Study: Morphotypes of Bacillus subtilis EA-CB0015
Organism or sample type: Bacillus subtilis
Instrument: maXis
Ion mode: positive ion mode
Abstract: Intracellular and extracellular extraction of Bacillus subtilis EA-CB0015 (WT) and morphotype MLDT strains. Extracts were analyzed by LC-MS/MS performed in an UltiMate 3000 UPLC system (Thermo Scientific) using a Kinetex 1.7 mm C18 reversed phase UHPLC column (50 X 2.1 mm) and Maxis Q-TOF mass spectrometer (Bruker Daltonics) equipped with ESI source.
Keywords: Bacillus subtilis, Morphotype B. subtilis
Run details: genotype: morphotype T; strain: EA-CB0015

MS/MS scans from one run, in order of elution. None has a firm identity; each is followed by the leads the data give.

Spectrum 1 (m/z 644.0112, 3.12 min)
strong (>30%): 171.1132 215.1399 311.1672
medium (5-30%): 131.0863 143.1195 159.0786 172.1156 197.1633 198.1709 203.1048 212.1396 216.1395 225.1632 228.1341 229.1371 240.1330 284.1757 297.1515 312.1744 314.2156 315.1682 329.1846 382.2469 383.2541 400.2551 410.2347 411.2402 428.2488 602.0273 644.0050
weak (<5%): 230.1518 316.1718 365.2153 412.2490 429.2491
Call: Small ions: 143.1195 C7H15N2O+, 131.0863 C10H11+. No confident formula. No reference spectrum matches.

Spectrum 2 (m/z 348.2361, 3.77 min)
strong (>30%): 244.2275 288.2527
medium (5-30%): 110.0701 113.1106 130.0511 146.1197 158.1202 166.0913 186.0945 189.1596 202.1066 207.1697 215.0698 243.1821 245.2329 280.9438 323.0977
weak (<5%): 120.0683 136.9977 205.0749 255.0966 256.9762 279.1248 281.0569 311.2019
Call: Candidate ion formulas, none certain: C17H34NO6+, score 0.25. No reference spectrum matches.

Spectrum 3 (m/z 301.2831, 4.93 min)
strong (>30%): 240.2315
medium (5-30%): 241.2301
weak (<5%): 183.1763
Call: [M+H]+ of C17H36N2O2; probably lauramidopropyl dimethylamine oxide, CCCCCCCCCCCC(=O)NCCC[N+](C)(C)[O-] or a near isomer. Class: Fatty Acyls.
Peak assignments: m/z 241.2301 C14H29N2O+ loss of C3H8O | m/z 240.2315 C15H30NO+ loss of C2H7NO | m/z 183.1763 C12H23O+
Structure candidates for C17H36N2O2 [M+H]+, most likely first: 75% lauramidopropyl dimethylamine oxide, CCCCCCCCCCCC(=O)NCCC[N+](C)(C)[O-] | 25% something else

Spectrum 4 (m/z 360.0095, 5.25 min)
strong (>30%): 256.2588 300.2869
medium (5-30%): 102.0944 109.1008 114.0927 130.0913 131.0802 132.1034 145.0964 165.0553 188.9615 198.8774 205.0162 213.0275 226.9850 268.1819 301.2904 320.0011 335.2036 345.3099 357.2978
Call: Small ions: 145.0964 C6H13N2O2+, 132.1034 C6H14NO2+, 114.0927 C6H12NO+. No confident formula. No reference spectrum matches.

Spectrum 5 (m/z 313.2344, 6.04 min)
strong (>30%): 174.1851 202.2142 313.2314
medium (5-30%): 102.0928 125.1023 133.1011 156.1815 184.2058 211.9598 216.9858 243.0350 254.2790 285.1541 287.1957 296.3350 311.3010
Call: Small ions: 174.1851 C10H24NO+, 102.0928 C5H12NO+. No confident formula. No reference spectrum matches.

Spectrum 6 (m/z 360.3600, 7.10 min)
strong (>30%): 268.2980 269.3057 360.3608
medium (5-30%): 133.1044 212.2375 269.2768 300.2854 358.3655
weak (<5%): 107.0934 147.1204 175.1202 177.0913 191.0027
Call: The ion is C25H46N+. A better scan would help confirm this.

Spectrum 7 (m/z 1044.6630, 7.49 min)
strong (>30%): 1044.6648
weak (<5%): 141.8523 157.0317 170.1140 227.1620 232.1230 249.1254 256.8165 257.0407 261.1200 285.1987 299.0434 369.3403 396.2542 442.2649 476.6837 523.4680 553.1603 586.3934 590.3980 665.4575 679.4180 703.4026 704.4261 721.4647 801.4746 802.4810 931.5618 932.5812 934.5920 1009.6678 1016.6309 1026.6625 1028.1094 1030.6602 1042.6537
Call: [M+Na]+ of C52H91N7O13; probably Surfactin B, CC(C)CCCCCCCCC1CC(=O)NC(CCC(=O)O)C(=O)NC(CC(C)C)C(=O)NC(CC(C)C)C(=O)NC(C(C)C)C(=O)NC(CC(=O)O)C(=O)NC(CC(C)C)C(=O)NC(CC(C)C)C(=O)O1 or a near isomer. A better scan would help confirm this.
Peak assignments: m/z 1044.6648 C52H91N7NaO13+ (precursor) | m/z 1016.6309 C50H87N7NaO13+ loss of C2H4 | m/z 285.1987 C18H25N2O+
Structure candidates for C52H91N7O13 [M+Na]+, most likely first: 38% Surfactin B, CC(C)CCCCCCCCC1CC(=O)NC(CCC(=O)O)C(=O)NC(CC(C)C)C(=O)NC(CC(C)C)C(=O)NC(C(C)C)C(=O)NC(CC(=O)O)C(=O)NC(CC(C)C)C(=O)NC(CC(C)C)C(=O)O1 | 3% Surfactin, CCCCCCCCCCCC1CC(=O)NC(CCC(=O)O)C(=O)NC(CC(C)C)C(=O)NC(CC(C)C)C(=O)NC(C(C)C)C(=O)NC(CC(=O)O)C(=O)NC(CC(C)C)C(=O)NC(CC(C)C)C(=O)O1 | 59% something else

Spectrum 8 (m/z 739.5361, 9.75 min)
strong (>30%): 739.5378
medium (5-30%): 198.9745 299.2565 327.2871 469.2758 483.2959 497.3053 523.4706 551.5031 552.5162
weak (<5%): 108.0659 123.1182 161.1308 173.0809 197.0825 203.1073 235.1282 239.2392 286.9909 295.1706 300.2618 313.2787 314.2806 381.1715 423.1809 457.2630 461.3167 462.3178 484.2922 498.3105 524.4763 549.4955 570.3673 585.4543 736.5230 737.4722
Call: Small ions: 123.1182 C9H15+, 108.0659 C3H10NO3+. Candidate ion formulas, none certain: C41H76N2O7P+, score 0.09. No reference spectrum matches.

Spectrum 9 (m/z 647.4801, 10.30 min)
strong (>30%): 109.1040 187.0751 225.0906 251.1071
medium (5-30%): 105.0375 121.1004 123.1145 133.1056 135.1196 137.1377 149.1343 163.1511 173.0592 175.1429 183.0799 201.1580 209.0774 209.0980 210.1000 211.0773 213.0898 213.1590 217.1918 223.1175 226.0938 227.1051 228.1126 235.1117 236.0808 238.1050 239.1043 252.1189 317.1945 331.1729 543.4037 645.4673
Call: Likely formula C46H62O2 ([M+H]+, ion C46H63O2+). A better scan would help confirm this.
Peak assignments: m/z 543.4037 C41H51+ | m/z 331.1729 C23H23O2+ | m/z 251.1071 C17H15O2+ | m/z 235.1117 C17H15O+ | m/z 225.0906 C15H13O2+ | m/z 213.0898 C14H13O2+ | m/z 211.0773 C14H11O2+ | m/z 209.0980 C15H13O+ | m/z 187.0751 C12H11O2+ | m/z 183.0799 C13H11O+ | m/z 173.0592 C11H9O2+ | m/z 149.1343 C11H17+ | m/z 121.1004 C9H13+

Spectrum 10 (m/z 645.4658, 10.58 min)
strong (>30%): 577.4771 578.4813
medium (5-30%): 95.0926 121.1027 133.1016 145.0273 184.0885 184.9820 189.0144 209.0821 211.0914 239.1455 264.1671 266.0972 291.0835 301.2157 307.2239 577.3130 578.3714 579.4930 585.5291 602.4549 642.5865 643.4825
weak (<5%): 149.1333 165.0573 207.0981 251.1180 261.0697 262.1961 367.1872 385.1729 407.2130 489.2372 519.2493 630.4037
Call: Small ions: 133.1016 C10H13+, 121.1027 C9H13+. No confident formula. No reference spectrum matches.
